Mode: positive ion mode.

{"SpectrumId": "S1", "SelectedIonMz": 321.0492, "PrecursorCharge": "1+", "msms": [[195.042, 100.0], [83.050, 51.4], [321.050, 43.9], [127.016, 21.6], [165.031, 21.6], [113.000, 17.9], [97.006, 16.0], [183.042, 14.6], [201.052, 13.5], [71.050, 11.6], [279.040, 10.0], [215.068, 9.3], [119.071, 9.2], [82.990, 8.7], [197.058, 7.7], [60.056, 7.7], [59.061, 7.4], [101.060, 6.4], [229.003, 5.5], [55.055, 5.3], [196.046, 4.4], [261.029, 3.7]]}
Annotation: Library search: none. No formula scored well. Small ions: 119.071 C5H11O3+, 59.061 C2H7N2+, 55.055 C4H7+. tR 101 s.

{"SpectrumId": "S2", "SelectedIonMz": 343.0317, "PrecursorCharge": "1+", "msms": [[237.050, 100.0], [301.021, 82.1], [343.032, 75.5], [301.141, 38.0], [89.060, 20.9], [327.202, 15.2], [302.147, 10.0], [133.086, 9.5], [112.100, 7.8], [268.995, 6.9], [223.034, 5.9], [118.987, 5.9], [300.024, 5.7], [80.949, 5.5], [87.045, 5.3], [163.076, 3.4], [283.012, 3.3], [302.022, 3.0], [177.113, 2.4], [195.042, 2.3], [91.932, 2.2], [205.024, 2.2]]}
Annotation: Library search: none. No formula scored well. Precursor loses C2H2O to 301.021. Small ions: 89.060 C4H9O2+, 87.045 C4H7O2+. Often a marker: 89.060 (polyethylene glycol unit); isomers are possible. tR 101 s.

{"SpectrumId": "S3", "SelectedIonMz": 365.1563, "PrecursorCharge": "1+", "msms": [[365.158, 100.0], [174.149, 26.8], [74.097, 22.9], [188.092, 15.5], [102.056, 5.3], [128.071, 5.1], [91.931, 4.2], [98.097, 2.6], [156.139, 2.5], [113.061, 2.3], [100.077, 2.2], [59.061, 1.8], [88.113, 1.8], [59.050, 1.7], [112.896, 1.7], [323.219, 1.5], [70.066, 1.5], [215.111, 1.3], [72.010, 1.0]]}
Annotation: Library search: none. Tentative formulas, best first: C14H25N2O9+, score 0.25; C15H21N6O5+, score 0.23; C15H29N2O4S2+, score 0.08. Small ions: 102.056 C4H8NO2+, 98.097 C6H12N+, 88.113 C5H14N+, 74.097 C4H12N+, 70.066 C4H8N+, 59.061 C2H7N2+, 59.050 C3H7O+. tR 101 s.

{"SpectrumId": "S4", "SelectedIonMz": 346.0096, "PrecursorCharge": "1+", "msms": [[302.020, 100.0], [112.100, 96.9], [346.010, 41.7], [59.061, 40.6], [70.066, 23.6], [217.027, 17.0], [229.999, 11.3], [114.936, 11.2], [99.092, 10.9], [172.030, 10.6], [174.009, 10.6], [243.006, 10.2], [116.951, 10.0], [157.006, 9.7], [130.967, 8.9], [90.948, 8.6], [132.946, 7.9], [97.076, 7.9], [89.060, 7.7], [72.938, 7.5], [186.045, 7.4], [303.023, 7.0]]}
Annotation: Probably not a sample metabolite as such: iron adduct ion, FeC10H14N2O8+. (p = 0.56). tR 102 s.

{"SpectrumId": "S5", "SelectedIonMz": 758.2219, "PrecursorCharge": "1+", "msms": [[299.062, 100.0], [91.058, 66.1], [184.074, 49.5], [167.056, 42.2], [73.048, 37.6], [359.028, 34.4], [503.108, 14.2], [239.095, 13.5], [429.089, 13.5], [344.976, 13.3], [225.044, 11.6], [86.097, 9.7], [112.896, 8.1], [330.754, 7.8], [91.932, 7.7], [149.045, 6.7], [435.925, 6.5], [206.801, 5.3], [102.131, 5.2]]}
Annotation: Likely siloxane background ion. (p = 0.95). tR 104 s.

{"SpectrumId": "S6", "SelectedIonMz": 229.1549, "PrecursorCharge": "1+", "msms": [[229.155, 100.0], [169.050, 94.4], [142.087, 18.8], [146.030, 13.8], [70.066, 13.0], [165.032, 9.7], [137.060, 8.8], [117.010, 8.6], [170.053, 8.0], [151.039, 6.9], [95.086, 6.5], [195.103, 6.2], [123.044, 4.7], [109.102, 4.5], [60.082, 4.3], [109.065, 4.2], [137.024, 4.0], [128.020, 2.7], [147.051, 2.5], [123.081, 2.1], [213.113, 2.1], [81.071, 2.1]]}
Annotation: Ion formula C11H21N2O3+; adduct and structure open. This scan alone may not settle the call. tR 104 s.

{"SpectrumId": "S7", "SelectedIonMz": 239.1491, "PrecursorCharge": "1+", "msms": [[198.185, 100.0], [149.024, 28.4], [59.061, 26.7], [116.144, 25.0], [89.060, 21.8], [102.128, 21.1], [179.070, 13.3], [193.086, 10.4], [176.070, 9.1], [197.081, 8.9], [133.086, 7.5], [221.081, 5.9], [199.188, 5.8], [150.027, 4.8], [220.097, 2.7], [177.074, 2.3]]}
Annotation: Tentative composition C10H23O6+. Much of the strong signal is not assigned to this ion. tR 104 s.

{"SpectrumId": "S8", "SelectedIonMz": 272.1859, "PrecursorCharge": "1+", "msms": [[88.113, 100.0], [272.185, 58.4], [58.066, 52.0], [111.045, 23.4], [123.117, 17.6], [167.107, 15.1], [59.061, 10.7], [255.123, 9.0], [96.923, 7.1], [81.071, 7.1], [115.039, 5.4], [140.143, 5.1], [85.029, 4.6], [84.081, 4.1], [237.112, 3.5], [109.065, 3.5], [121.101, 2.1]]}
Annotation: Likely formula C14H25NO4 ([M+H]+, ion C14H26NO4+). (p = 0.83). tR 105 s.
Chance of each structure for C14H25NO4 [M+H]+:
CC1(C)CC(OC(=O)CCCC(=O)O)CC(C)(C)N1 28%
COC(=O)CCC(=O)OC1CC(C)(C)NC(C)(C)C1 20%
not listed 52%
Assigned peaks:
272.185 = C14H26NO4+ (precursor)
167.107 = C10H15O2+
140.143 = C9H18N+
123.117 = C9H15+
115.039 = C5H7O3+
111.045 = C6H7O2+
88.113 = C5H14N+
85.029 = C4H5O2+
84.081 = C5H10N+
81.071 = C6H9+
58.066 = C3H8N+

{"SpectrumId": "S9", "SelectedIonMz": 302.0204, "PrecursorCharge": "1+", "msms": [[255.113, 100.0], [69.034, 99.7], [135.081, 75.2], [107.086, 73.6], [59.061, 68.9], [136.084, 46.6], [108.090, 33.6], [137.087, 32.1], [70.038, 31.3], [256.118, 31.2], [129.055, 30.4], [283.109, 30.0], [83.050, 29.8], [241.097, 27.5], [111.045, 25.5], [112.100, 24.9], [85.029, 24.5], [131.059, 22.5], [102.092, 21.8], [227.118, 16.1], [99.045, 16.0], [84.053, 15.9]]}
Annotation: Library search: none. No formula scored well. Small ions: 85.029 C4H5O2+, 59.061 C2H7N2+. tR 105 s.

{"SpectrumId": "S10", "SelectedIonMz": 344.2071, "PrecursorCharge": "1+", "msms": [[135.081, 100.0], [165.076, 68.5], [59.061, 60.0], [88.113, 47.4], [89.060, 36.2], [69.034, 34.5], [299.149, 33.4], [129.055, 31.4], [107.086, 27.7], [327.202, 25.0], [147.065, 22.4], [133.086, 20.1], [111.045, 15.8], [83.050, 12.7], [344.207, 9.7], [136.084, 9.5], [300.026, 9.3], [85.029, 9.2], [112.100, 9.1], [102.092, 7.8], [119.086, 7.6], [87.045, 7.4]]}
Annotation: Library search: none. No formula scored well. Precursor loses C2H7N to 299.149. Small ions: 119.086 C9H11+, 107.086 C8H11+, 89.060 C4H9O2+, 88.113 C5H14N+, 87.045 C4H7O2+, 85.029 C4H5O2+, 59.061 C2H7N2+. Often a marker: 89.060 (polyethylene glycol unit); isomers are possible. tR 106 s.

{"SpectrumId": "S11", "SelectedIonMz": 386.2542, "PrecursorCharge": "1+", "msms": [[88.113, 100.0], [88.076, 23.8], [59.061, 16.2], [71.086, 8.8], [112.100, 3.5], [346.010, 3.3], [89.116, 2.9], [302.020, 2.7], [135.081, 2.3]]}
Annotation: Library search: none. Tentative formulas, best first: C21H32N5O2+, score 0.23. Small ions: 88.113 C5H14N+, 88.076 C4H10NO+, 71.086 C5H11+, 59.061 C2H7N2+. tR 106 s.

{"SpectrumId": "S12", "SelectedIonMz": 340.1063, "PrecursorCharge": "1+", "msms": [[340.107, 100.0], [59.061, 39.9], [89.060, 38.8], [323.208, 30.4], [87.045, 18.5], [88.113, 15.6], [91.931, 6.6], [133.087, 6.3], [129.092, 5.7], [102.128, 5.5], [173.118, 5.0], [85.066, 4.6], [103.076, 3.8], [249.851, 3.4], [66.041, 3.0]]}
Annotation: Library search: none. No formula scored well. Small ions: 102.128 C6H16N+, 89.060 C4H9O2+, 88.113 C5H14N+, 87.045 C4H7O2+, 59.061 C2H7N2+. Often a marker: 89.060 (polyethylene glycol unit); isomers are possible. tR 106 s.

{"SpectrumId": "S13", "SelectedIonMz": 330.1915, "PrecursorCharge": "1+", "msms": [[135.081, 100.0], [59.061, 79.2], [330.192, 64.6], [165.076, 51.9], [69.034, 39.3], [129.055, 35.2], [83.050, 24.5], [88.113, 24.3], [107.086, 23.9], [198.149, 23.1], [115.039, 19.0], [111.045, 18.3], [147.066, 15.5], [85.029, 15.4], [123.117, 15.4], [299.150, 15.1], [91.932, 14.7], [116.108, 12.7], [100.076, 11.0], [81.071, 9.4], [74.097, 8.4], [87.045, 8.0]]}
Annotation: Tentative composition C16H28NO6+. (p = 0.50). tR 107 s.
Assigned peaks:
330.192 = C16H28NO6+ (precursor)
299.150 = C15H23O6+
198.149 = C11H20NO2+
165.076 = C6H13O5+
147.066 = C6H11O4+
135.081 = C9H11O+
129.055 = C6H9O3+
123.117 = C9H15+
116.108 = C6H14NO+
115.039 = C5H7O3+
111.045 = C6H7O2+
107.086 = C8H11+
100.076 = C5H10NO+
88.113 = C5H14N+
87.045 = C4H7O2+
85.029 = C4H5O2+
83.050 = C5H7O+
81.071 = C6H9+
74.097 = C4H12N+
69.034 = C4H5O+

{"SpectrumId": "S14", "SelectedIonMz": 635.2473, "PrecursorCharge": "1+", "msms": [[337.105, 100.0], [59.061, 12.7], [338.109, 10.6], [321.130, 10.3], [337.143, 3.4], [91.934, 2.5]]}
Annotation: Likely formula C34H36N4O7 ([M+Na]+, ion C34H36N4NaO7+). Likely class: Tetrapyrroles and derivatives. This ion alone may not settle the call. (p = 0.78). tR 107 s.
Assigned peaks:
59.061 = C2H7N2+

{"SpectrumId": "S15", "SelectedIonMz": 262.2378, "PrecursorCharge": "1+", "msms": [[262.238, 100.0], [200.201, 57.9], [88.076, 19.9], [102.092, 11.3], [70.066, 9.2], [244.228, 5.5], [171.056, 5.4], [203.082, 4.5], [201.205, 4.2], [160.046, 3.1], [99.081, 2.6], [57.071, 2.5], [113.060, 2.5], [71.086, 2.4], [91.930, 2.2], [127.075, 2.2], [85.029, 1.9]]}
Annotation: Tentatively 2-[2-(2-hydroxyethoxy)ethyl-octylamino]ethanol, CCCCCCCCN(CCO)CCOCCO (C14H31NO3, [M+H]+). Likely class: Organonitrogen compounds. (p = 0.69). tR 108 s.
Chance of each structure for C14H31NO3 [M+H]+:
2-[2-(2-hydroxyethoxy)ethyl-octylamino]ethanol, CCCCCCCCN(CCO)CCOCCO 69%
not listed 31%
Assigned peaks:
262.238 = C14H32NO3+ (precursor)
244.228 = C14H30NO2+
200.201 = C12H26NO+
113.060 = C6H9O2+
102.092 = C5H12NO+
99.081 = C6H11O+
88.076 = C4H10NO+
71.086 = C5H11+
70.066 = C4H8N+
57.071 = C4H9+

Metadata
Organism: Homo sapiens
Mass spectrometer: Q-Exactive
Preparation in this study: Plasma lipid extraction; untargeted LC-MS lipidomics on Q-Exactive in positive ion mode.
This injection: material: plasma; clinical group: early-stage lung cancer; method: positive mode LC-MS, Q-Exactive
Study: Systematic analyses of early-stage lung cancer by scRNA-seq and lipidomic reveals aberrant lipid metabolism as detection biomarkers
